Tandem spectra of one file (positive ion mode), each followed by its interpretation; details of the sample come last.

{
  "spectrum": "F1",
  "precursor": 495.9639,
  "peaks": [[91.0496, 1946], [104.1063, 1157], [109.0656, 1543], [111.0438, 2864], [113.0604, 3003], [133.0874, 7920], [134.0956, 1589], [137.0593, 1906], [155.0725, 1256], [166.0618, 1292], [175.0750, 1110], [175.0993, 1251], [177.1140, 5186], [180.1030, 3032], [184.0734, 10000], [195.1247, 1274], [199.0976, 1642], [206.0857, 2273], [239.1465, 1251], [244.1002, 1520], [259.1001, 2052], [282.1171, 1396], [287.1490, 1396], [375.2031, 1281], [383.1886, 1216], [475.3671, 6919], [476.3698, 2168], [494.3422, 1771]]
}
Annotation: Fragments with one fitting formula: 134.0956 C9H12N+, 111.0438 C6H7O2+, 104.1063 C5H14NO+. Observed at 5.1 min.

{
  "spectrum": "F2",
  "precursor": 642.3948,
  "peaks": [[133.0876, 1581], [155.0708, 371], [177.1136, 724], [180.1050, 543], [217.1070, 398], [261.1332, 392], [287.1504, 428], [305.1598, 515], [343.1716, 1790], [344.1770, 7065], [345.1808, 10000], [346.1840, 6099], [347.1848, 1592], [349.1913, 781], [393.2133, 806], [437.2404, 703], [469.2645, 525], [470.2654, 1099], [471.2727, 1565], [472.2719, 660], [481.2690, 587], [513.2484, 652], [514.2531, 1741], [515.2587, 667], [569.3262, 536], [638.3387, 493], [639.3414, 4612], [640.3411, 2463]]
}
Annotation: Candidate ion formulas, none certain: C37H56NO8+, score 0.11. Observed at 4.9 min.

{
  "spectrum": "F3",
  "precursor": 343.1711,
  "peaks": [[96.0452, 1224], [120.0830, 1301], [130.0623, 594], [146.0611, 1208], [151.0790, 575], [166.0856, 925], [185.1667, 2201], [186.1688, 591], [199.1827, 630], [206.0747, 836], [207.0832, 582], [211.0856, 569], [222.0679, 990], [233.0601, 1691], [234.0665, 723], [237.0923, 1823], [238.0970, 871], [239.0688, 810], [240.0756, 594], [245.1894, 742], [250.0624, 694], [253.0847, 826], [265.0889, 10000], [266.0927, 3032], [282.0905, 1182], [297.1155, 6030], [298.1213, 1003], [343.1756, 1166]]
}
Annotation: Tentative composition C20H24NO4+. What was isolated is the M+1 isotope of that ion. Observed at 3.5 min.

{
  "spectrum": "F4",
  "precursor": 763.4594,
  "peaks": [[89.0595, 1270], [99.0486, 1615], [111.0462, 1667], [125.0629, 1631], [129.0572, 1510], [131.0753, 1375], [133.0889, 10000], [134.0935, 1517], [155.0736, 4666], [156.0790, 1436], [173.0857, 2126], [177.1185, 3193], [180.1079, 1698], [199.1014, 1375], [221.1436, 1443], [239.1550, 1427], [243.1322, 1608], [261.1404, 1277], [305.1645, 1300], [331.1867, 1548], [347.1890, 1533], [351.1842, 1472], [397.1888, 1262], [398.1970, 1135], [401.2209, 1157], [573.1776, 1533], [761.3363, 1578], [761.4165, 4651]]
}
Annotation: Fragments with one fitting formula: 89.0595 C4H9O2+. Observed at 4.4 min.

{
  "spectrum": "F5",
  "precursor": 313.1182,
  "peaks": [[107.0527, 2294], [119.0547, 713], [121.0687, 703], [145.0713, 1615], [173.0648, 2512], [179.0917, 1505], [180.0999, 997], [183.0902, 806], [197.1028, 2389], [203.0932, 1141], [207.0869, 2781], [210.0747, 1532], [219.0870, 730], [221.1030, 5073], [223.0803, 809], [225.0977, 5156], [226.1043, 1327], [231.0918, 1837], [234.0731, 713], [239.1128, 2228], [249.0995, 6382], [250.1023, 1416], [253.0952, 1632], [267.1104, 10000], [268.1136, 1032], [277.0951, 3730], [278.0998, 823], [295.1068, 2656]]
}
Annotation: Precursor loses H2O to 295.1068. Candidate ion formulas, none certain: C17H17N2O4+, score 0.54. The first would be C17H16N2O4 as [M+H]+. Assuming C17H17N2O4+: assigned ions: 295.1068 C17H15N2O3+, 277.0951 C17H13N2O2+, 267.1104 C16H15N2O2+, 253.0952 C15H13N2O2+, 249.0995 C16H13N2O+, 234.0731 C12H12NO4+, 210.0747 C10H12NO4+, 183.0902 C12H11N2+. Observed at 4.7 min.

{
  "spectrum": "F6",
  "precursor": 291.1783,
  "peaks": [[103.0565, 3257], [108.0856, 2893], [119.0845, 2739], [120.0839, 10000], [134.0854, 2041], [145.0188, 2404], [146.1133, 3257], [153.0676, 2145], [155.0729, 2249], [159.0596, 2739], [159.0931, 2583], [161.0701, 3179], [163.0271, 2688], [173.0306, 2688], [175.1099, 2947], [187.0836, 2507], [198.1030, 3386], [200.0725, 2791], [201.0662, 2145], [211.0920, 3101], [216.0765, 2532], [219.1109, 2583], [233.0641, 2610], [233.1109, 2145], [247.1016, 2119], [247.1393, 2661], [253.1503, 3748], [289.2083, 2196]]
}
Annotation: Fragments with one fitting formula: 119.0845 C9H11+. Observed at 4.5 min.

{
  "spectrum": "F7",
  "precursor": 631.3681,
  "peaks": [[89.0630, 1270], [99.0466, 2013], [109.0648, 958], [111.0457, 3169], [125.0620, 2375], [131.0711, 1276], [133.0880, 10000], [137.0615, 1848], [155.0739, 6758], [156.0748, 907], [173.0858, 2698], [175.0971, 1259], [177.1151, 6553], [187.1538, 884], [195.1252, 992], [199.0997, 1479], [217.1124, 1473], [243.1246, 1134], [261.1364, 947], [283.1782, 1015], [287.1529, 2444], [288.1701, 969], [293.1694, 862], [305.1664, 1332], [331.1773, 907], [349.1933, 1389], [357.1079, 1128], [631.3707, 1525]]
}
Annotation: Fragments with one fitting formula: 109.0648 C7H9O+. Observed at 4.0 min.

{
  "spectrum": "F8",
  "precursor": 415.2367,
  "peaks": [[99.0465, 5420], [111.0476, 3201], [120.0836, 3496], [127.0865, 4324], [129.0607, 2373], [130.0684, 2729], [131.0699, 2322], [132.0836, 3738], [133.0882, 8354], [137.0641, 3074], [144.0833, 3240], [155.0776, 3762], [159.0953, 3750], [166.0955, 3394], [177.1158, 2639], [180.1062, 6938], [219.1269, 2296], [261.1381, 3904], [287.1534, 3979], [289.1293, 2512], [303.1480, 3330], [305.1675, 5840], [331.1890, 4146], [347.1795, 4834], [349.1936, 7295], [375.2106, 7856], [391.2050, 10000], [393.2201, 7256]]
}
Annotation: Fragments with one fitting formula: 131.0699 C6H11O3+, 127.0865 C6H11N2O+. Observed at 4.5 min.

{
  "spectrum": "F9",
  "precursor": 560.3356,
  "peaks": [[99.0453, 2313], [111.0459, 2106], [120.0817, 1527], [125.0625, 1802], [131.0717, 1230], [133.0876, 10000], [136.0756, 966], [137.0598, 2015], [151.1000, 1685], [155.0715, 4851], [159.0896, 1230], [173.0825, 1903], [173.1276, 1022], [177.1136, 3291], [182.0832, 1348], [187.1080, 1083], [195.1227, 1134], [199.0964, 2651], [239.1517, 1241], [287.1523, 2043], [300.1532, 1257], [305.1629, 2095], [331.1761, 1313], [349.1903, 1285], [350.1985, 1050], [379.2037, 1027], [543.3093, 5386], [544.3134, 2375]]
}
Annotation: Precursor loses NH3 to 543.3093. Fragments with one fitting formula: 137.0598 C8H9O2+, 136.0756 C8H10NO+. Observed at 3.8 min.

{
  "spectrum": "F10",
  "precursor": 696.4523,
  "peaks": [[89.0619, 306], [117.0944, 282], [120.0836, 360], [131.0723, 788], [133.0880, 10000], [134.0926, 785], [175.0992, 1057, "C11H13NO+•"], [177.1153, 5898], [178.1176, 623], [180.1060, 656], [182.0836, 365], [196.1030, 279], [219.1290, 613], [221.1428, 1178], [222.1436, 347], [239.1534, 261], [250.1598, 853], [265.1680, 914], [266.1671, 258], [309.1994, 800], [310.1990, 423, "C17H28NO4+"], [353.2229, 596, "C27H29+"], [371.2363, 268], [397.2573, 367], [485.3077, 297], [679.4252, 2231, "C34H63O13+ (loss of NH3)"], [680.4291, 853], [696.4512, 1312, "C34H66NO13+ precursor"]]
}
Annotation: Tentative composition C34H66NO13+. The call may need more than this one scan. Estimated probability 0.52. Observed at 4.3 min.

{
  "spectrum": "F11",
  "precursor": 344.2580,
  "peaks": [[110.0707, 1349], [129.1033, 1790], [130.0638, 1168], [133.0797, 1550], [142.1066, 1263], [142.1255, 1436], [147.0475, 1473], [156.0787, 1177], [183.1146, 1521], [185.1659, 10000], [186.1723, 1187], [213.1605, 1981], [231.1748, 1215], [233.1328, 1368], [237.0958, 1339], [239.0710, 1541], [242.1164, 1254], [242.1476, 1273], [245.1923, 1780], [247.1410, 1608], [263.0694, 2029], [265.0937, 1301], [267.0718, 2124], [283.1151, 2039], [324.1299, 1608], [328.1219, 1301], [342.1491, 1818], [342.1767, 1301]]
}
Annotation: Tentative composition C22H34NO2+. A better scan would help confirm this. Some main peaks are unassigned, so the spectrum may be mixed. Observed at 3.7 min.

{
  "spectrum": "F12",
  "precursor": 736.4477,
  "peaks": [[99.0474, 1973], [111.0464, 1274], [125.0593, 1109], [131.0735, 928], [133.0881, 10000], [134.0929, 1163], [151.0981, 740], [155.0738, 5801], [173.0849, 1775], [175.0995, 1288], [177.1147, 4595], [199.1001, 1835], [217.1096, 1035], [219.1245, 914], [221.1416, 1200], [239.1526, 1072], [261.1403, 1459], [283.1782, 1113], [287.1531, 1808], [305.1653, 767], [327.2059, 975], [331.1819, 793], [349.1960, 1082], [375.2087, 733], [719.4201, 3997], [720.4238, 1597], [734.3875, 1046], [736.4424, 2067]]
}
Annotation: Precursor loses NH3 to 719.4201. Fragments with one fitting formula: 125.0593 C7H9O2+. Observed at 4.3 min.

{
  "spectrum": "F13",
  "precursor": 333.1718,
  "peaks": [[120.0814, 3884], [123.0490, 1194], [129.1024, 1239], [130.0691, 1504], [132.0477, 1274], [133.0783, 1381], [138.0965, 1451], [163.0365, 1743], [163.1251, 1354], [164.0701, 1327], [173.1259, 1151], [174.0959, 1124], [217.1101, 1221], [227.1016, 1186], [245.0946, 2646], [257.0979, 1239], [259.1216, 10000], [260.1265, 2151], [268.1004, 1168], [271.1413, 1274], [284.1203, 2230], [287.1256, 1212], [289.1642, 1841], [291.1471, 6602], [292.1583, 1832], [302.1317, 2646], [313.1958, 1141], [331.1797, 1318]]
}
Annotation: Fragments with one fitting formula: 129.1024 C6H13N2O+. Observed at 3.7 min.

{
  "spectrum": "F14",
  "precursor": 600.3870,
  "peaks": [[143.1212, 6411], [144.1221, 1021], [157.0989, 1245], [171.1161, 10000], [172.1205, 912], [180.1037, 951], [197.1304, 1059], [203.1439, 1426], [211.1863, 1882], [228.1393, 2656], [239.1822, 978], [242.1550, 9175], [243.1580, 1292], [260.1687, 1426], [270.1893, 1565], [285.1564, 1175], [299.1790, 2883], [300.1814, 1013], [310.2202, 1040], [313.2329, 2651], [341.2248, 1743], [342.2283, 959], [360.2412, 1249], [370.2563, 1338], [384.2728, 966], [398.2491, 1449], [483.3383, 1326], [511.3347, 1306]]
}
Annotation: Fragments with one fitting formula: 171.1161 C13H15+. Observed at 4.1 min.

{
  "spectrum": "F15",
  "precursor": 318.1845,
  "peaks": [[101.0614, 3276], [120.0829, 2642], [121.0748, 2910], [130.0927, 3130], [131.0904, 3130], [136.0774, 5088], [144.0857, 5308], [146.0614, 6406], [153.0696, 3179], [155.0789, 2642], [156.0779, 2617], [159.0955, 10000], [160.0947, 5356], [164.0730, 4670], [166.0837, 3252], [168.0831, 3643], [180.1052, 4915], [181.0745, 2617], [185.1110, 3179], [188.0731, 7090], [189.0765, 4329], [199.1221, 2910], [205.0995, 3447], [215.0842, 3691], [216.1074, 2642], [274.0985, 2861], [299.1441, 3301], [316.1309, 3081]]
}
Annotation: Unknown. Observed at 3.7 min.

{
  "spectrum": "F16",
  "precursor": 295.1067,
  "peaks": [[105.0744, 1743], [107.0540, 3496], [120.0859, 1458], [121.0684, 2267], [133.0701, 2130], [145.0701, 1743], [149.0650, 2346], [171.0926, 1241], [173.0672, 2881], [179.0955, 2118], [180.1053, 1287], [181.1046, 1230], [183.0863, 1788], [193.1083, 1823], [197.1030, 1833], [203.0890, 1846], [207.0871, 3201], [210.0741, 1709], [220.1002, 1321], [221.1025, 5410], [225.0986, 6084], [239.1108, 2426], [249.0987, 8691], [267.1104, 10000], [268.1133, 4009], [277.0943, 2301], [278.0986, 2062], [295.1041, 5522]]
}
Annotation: C17H15N2O3+; most likely C17H14N2O3 as [M+H]+. No structure assigned. Some main peaks are unassigned, so the spectrum may be mixed. Observed at 4.7 min.

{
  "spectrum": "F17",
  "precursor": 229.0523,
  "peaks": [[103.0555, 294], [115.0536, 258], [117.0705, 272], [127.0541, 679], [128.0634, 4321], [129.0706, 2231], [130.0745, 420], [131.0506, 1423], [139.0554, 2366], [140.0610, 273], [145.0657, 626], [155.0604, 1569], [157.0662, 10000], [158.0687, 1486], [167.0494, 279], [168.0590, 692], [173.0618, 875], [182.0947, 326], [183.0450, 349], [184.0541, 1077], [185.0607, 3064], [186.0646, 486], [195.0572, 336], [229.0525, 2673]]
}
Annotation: Candidate ion formulas, none certain: C10H13O4S+, score 0.76. The first would be C10H12O4S as [M+H]+. Assuming C10H13O4S+: fragments: 185.0607 C9H13O2S+, 173.0618 C8H13O2S+, 157.0662 C8H13OS+, 131.0506 C6H11OS+, 127.0541 C10H7+. Observed at 5.1 min.

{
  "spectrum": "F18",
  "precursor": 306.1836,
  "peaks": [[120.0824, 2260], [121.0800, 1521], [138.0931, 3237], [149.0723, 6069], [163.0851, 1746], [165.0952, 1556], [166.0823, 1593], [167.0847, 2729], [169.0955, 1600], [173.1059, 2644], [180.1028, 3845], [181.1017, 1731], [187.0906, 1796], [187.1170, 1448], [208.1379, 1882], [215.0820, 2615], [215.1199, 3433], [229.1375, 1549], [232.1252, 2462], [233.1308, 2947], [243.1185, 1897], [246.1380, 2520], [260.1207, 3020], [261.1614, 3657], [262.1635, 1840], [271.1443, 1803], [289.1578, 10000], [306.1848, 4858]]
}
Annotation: Precursor loses NH3 to 289.1578, CH3NO to 261.1614, C3H9NO2 to 215.1199. Observed at 3.8 min.

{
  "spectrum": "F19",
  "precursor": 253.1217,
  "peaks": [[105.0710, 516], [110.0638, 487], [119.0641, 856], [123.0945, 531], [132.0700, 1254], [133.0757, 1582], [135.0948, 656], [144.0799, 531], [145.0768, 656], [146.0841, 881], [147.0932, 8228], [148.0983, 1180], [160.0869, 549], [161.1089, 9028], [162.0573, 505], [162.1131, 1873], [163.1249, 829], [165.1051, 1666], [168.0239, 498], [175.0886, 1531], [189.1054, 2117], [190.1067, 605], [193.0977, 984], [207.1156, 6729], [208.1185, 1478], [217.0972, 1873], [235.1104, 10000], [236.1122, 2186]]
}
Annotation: Precursor loses H2O to 235.1104, CH2O2 to 207.1156, CH2O2 + H2O to 189.1054. Fragments with one fitting formula: 144.0799 C10H10N+. Candidate ion formulas, none certain: C9H21N2O4S+, score 0.24. Observed at 3.7 min.

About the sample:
Source: Homo sapiens
Instrument: maXis
Study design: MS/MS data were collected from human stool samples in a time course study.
Method: maXis instrument, MS/MS
Material: stool
Title: Human Stool Study from Human Stool
Keywords: Human, Time Course, Stool
MassIVE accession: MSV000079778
